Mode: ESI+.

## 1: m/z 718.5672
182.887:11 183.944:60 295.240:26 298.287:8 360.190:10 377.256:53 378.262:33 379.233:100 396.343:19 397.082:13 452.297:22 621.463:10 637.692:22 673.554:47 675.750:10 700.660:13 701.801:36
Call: Best ion formula, uncertain: C40H81NO7P+. A better scan would help confirm this. Elutes at 3191 s.

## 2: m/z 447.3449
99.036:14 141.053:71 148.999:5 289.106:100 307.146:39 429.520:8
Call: Best ion formula, uncertain: C28H47O4+. A better scan would help confirm this. Some main peaks are unassigned, so the spectrum may be mixed. Elutes at 3193 s.

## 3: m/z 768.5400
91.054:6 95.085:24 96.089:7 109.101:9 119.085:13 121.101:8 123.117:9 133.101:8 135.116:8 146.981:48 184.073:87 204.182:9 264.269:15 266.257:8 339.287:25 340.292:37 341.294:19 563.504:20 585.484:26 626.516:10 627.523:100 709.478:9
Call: Precursor loses C2H8NO4P to 627.523. By mass alone: 135.116 C10H15+, 133.101 C10H13+, 123.117 C9H15+, 121.101 C9H13+, 119.085 C9H11+, 109.101 C8H13+, 95.085 C7H11+, 91.054 C7H7+. No formula scored well. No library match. Elutes at 3193 s.

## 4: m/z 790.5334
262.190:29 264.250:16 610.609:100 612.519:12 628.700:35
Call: Ion formula C45H77NO8P+; adduct and structure open. A better scan would help confirm this. Some main peaks are unassigned, so the spectrum may be mixed. Elutes at 3199 s.

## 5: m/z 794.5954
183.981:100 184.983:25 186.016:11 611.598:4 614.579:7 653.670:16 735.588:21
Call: Best ion formula, uncertain: C46H83NO7P+. The selected precursor is its M+2 isotope peak. Elutes at 3200 s.

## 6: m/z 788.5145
120.966:16 164.008:47[C2H8NNaO4P+] 184.073:17 339.288:6[C21H39O3+] 605.489:4 625.518:19 647.500:100 729.481:10 745.477:30[C41H71NaO8P+ loss of C2H5N] 788.516:12[C43H76NNaO8P+ (precursor)]
Call: Best ion formula, uncertain: C43H76NNaO8P+. Likely class: Glycerophospholipids. Elutes at 3216 s.

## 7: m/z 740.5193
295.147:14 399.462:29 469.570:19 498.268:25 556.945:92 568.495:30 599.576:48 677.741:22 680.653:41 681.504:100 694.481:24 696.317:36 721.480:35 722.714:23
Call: Best ion formula, uncertain: C41H75NO8P+. A better scan would help confirm this. Elutes at 3222 s.

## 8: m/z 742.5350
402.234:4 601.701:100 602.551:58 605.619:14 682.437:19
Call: Best ion formula, uncertain: C41H77NO8P+. A better scan would help confirm this. Some main peaks are unassigned, so the spectrum may be mixed. Elutes at 3225 s.

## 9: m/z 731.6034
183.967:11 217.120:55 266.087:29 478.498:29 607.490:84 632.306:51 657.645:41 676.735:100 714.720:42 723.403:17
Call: Best ion formula, uncertain: C41H84N2O6P+. A better scan would help confirm this. Elutes at 3227 s.

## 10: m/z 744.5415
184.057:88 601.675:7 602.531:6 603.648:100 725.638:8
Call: Best ion formula, uncertain: C41H77NO8P+. The selected precursor is its M+2 isotope peak. Elutes at 3228 s.

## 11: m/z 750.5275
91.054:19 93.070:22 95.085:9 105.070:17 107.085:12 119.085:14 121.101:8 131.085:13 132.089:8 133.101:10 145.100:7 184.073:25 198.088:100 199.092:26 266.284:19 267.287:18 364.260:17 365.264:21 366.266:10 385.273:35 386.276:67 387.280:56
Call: By mass alone: 145.100 C11H13+, 133.101 C10H13+, 131.085 C10H11+, 121.101 C9H13+, 119.085 C9H11+, 107.085 C8H11+, 105.070 C8H9+, 95.085 C7H11+, 93.070 C7H9+, 91.054 C7H7+. Possible markers: 91.054 (benzyl or tropylium). No formula scored well. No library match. Elutes at 3243 s.

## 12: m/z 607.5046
91.054:25[C7H7+] 93.070:41[C7H9+] 95.085:59[C7H11+] 97.065:32[C6H9O+] 97.101:16[C7H13+] 105.070:17[C8H9+] 107.085:32[C8H11+] 109.101:29[C8H13+] 111.117:6[C8H15+] 117.070:11[C9H9+] 119.085:9[C9H11+] 121.101:40[C9H13+] 123.117:11[C9H15+] 131.085:17[C10H11+] 133.101:8[C10H13+] 135.116:25[C10H15+] 145.100:7 149.133:8[C11H17+] 159.115:6 279.268:100[C19H35O+] 561.858:5 607.504:24[C41H67O3+ (precursor)]
Call: Best ion formula, uncertain: C41H67O3+. Elutes at 3252 s.

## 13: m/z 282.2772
95.085:12[C7H11+] 97.101:16[C7H13+] 100.075:7[C5H10NO+] 109.101:10[C8H13+] 111.080:6[C7H11O+] 111.117:12[C8H15+] 114.091:12[C6H12NO+] 121.101:9[C9H13+] 123.117:6[C9H15+] 125.096:5[C8H13O+] 128.107:10[C7H14NO+] 135.117:13[C10H15+] 139.111:5[C9H15O+] 142.122:7[C8H16NO+] 149.132:12[C11H17+] 156.138:5[C9H18NO+] 163.148:7 170.154:5[C10H20NO+] 177.163:5 247.241:38[C18H31+ loss of H2O + NH3] 265.252:34[C18H33O+ loss of NH3] 282.279:100[C18H36NO+ (precursor)]
Call: Tentatively the lipid FA 18:1 amide (C18H35NO, [M+H]+). Elutes at 3252 s.

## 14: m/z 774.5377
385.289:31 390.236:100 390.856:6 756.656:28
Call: Best ion formula, uncertain: C45H77NO7P+. A better scan would help confirm this. Elutes at 3262 s.

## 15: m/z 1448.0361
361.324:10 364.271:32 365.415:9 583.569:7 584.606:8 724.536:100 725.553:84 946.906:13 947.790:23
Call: Best ion formula, uncertain: C82H149N2O14P2+. This ion alone may not settle the call. Some main peaks are unassigned, so the spectrum may be mixed. Elutes at 3292 s.

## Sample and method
Source: Mus musculus
Acquired on: LTQ Orbitrap Velos
Time: 2 days
Treatment: West Nile virus E218A mutant
Material: brain cortex
Method: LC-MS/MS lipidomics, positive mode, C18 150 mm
Extract: MPLEx chloroform/methanol, lipid phase
Strain: C57BL/6J
Data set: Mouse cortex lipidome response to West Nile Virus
